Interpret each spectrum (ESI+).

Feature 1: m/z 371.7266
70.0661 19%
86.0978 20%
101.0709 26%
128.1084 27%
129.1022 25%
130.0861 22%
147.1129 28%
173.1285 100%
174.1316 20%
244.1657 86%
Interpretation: Low-mass fragments fit 147.1129 C6H15N2O2+, 130.0861 C6H12NO2+, 129.1022 C6H13N2O+, 101.0709 C4H9N2O+. Formula: undetermined. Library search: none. Observed at 152 s.

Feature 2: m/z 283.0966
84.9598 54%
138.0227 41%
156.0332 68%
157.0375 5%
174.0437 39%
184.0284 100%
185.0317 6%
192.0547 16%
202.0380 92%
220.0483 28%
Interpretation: Reads as calcium adduct ion (CaC11H19N2O4+). Observed at 42 s.

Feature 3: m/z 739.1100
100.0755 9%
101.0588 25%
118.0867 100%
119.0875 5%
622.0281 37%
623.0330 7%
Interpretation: Low-mass fragments fit 118.0867 C5H12NO2+, 100.0755 C5H10NO+. Formula: undetermined. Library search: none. Observed at 18 s.

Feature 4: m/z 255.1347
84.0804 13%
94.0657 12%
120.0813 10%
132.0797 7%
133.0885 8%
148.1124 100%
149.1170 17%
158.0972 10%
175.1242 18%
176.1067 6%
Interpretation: Ion C12H19N2O4+, likely [M+H]+ of C12H18N2O4; structure open. Observed at 81 s.
Annotated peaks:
- 176.1067 C11H14NO+ (loss of CH5NO3)
- 158.0972 C11H12N+ (loss of CH7NO4)
- 148.1124 C10H14N+
- 120.0813 C8H10N+
- 94.0657 C6H8N+
- 84.0804 C5H10N+
Structure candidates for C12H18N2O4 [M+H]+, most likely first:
- pyrraline, NC(CCCCn1c(C=O)ccc1CO)C(=O)O: 0.30
- something else: 0.70

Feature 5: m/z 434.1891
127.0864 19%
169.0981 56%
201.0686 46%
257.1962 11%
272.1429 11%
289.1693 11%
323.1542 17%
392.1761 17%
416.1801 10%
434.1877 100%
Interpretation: Ion C17H32N5O4S2+, likely [M+H]+ of C17H31N5O4S2; structure open. Likely class: Carboxylic acids and derivatives. Observed at 39 s.
Annotated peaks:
- 434.1877 C17H32N5O4S2+ precursor
- 323.1542 C15H23N4O2S+
- 289.1693 C12H25N4O2S+
- 272.1429 C12H22N3O2S+
- 257.1962 C12H25N4O2+
- 201.0686 C8H13N2O2S+
- 127.0864 C6H11N2O+

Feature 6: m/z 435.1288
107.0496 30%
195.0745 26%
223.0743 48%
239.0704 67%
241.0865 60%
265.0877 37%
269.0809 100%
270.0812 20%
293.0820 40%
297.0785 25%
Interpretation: Low-mass fragments fit 107.0496 C7H7O+. Formula: undetermined. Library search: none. Observed at 158 s.

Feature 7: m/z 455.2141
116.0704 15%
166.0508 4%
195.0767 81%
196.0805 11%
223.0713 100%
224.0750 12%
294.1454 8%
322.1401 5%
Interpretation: Tentative composition C20H31N4O8+. This ion alone may not settle the call. Observed at 143 s.
Annotated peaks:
- 322.1401 C15H20N3O5+
- 294.1454 C14H20N3O4+
- 223.0713 C10H11N2O4+
- 195.0767 C9H11N2O3+
- 166.0508 C8H8NO3+
- 116.0704 C5H10NO2+

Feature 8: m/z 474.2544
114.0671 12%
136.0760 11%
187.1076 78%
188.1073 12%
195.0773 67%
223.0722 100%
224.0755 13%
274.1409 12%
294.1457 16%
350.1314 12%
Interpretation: Low-mass fragments fit 136.0760 C8H10NO+. Formula: undetermined. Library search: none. Observed at 145 s.

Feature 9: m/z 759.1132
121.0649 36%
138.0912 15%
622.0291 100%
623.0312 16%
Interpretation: Low-mass fragments fit 138.0912 C8H12NO+, 121.0649 C8H9O+. Formula: undetermined. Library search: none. Observed at 24 s.

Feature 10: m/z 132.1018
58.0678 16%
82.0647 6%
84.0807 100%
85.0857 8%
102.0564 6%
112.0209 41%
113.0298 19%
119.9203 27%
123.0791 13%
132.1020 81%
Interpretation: Ion formula C6H14NO2+; adduct and structure open. Observed at 14 s.

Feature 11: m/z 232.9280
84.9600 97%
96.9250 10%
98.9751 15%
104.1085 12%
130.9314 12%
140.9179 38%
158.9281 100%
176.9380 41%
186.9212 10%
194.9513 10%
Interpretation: Likely inorganic or metal-containing ion. Observed at 13 s.

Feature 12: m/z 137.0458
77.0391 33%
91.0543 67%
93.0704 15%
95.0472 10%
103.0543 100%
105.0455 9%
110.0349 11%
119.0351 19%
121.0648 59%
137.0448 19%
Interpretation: Ion formula C5H5N4O+; adduct and structure open. Much of the strong signal is not assigned to this ion. Observed at 21 s.

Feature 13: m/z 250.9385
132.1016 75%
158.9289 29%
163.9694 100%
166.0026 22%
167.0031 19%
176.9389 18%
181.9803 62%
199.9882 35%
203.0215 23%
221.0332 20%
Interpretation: Mass differences fit C2H2O3 to 176.9389. Formula: undetermined. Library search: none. Observed at 13 s.

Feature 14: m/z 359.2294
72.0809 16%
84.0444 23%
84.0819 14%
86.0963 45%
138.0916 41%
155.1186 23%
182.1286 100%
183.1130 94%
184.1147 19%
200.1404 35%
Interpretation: [M+H]+ of C16H30N4O5; a weak lead is Gln-Val-Leu, CC(C)CC(NC(=O)C(NC(=O)C(N)CCC(N)=O)C(C)C)C(=O)O or something close to it. Observed at 159 s.
Annotated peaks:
- 183.1130 C9H15N2O2+
- 182.1286 C9H16N3O+
- 155.1186 C8H15N2O+
- 138.0916 C8H12NO+
- 86.0963 C5H12N+
- 84.0444 C4H6NO+
- 72.0809 C4H10N+
Structure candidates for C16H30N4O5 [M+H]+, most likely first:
- Gln-Val-Leu, CC(C)CC(NC(=O)C(NC(=O)C(N)CCC(N)=O)C(C)C)C(=O)O: 0.37
- Gln-Val-Ile, CCC(C)C(NC(=O)C(NC(=O)C(N)CCC(N)=O)C(C)C)C(=O)O: 0.11
- something else: 0.52

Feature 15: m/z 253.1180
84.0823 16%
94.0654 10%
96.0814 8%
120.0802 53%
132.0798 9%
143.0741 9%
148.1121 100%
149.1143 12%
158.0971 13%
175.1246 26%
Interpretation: Tentative composition C12H17N2O4+. Observed at 74 s.
Annotated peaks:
- 158.0971 C11H12N+ (loss of CH5NO4)
- 148.1121 C10H14N+
- 132.0798 C9H10N+
- 120.0802 C8H10N+
- 96.0814 C6H10N+
- 94.0654 C6H8N+

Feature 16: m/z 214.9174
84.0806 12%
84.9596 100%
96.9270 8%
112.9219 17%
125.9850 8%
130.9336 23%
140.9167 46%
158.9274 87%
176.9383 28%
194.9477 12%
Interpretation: Likely inorganic or metal-containing ion. Observed at 12 s.

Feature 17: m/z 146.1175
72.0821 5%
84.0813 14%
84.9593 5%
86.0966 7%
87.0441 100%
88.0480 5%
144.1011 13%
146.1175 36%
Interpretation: Tentatively Acetylcholine, CC(=O)OCC[N+](C)(C)C (C7H16NO2, [M]+). Observed at 14 s.
Annotated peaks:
- 146.1175 C7H16NO2+ precursor
- 87.0441 C4H7O2+ (loss of C3H9N)
- 86.0966 C5H12N+ (loss of C2H4O2)
- 84.0813 C5H10N+ (loss of C2H6O2)
Structure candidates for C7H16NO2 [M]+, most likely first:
- Acetylcholine, CC(=O)OCC[N+](C)(C)C: 0.57
- Deoxycarnitine, C[N+](C)(C)CCCC(=O)O: 0.09
- something else: 0.34

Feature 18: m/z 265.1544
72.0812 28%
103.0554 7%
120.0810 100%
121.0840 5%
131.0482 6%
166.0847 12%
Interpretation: Ion C14H21N2O3+, likely [M+H]+ of C14H20N2O3; structure open. Likely class: Carboxylic acids and derivatives. Observed at 156 s.
Annotated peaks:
- 131.0482 C9H7O+
- 120.0810 C8H10N+
- 72.0812 C4H10N+
Structure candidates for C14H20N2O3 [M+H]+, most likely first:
- Valylphenylalanine, CC(C)C(N)C(=O)NC(Cc1ccccc1)C(=O)O: 0.10
- something else: 0.90

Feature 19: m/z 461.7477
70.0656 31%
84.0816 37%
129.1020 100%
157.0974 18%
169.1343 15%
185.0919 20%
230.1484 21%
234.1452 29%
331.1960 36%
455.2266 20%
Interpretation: Low-mass fragments fit 157.0974 C7H13N2O2+, 129.1020 C6H13N2O+, 70.0656 C4H8N+. Commonly read as 70.0656 (proline immonium), though other structures fit. Formula: undetermined. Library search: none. Observed at 150 s.

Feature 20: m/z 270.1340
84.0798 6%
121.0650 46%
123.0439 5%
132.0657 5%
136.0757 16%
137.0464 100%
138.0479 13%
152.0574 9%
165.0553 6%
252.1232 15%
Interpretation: Ion C13H20NO5+, likely [M+H]+ of C13H19NO5; structure open. Likely class: Phenols. This scan alone may not settle the call. Observed at 32 s.
Annotated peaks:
- 252.1232 C13H18NO4+ (loss of H2O)
- 165.0553 C9H9O3+
- 137.0464 C7H7NO2+•
- 136.0757 C8H10NO+
- 132.0657 C5H10NO3+
- 123.0439 C7H7O2+
- 121.0650 C8H9O+
- 84.0798 C5H10N+

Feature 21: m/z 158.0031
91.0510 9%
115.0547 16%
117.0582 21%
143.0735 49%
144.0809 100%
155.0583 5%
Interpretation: Formula: undetermined. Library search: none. Observed at 114 s.

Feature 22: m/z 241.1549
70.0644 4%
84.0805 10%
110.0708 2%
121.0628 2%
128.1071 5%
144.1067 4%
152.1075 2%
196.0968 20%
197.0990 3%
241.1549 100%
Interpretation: Ion formula C12H21N2O3+; adduct and structure open. This scan alone may not settle the call. Observed at 27 s.
Annotated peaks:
- 241.1549 C12H21N2O3+ precursor
- 196.0968 C10H14NO3+ (loss of C2H7N)
- 152.1075 C9H14NO+ (loss of C3H7NO2)
- 128.1071 C7H14NO+
- 84.0805 C5H10N+
- 70.0644 C4H8N+

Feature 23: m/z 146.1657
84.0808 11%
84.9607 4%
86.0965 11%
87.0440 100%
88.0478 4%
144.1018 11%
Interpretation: Ion formula C7H20N3+; adduct and structure open. Much of the strong signal is not assigned to this ion. Observed at 13 s.

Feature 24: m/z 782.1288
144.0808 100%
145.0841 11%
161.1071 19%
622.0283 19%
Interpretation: Low-mass fragments fit 161.1071 C10H13N2+, 144.0808 C10H10N+. Formula: undetermined. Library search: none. Observed at 115 s.

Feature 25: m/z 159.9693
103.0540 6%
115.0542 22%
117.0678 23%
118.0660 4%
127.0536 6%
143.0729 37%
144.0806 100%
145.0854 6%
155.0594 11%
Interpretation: Formula: undetermined. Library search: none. Observed at 109 s.

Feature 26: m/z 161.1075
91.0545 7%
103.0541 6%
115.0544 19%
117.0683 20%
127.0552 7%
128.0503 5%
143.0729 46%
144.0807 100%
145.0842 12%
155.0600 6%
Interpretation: Likely Tryptamine, NCCc1c[nH]c2ccccc12 (C10H12N2, [M+H]+). Likely class: Indoles and derivatives. Observed at 112 s.
Annotated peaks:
- 144.0807 C10H10N+ (loss of NH3)
- 143.0729 C10H9N+•
- 115.0544 C9H7+ (loss of CH6N2)
- 103.0541 C8H7+ (loss of C2H6N2)
- 91.0545 C7H7+ (loss of C3H6N2)
Structure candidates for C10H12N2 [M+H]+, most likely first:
- Tryptamine, NCCc1c[nH]c2ccccc12: 0.83
- something else: 0.17

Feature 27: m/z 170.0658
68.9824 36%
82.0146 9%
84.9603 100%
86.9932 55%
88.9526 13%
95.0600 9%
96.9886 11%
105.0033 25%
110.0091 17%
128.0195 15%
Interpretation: Mass differences fit C3H6 to 128.0195. Formula: undetermined. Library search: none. Observed at 11 s.

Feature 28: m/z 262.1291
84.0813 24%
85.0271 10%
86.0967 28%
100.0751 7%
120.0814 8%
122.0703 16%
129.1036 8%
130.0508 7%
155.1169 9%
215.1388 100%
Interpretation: Ion formula C11H20NO6+; adduct and structure open. This scan alone may not settle the call. Much of the strong signal is not assigned to this ion. Observed at 25 s.

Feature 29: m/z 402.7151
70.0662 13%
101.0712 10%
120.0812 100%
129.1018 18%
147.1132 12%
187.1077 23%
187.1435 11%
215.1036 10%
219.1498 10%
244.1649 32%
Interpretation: Low-mass fragments fit 147.1132 C6H15N2O2+, 129.1018 C6H13N2O+, 120.0812 C8H10N+, 101.0712 C4H9N2O+. Commonly read as 120.0812 (phenylalanine immonium), though other structures fit. Formula: undetermined. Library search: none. Observed at 150 s.

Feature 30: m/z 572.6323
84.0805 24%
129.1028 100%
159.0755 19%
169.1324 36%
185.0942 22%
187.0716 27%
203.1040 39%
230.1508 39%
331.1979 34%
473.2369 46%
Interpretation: Low-mass fragments fit 84.0805 C5H10N+. Commonly read as 84.0805 (lysine or pipecolate immonium), though other structures fit. Formula: undetermined. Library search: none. Observed at 157 s.

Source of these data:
Organism or sample type: Acinonyx jubatus
Instrument: maXis
Treatment: original diet (Special Beef)
Material: feces
Method: C18 positive ESI maXis
Health: healthy
Dataset: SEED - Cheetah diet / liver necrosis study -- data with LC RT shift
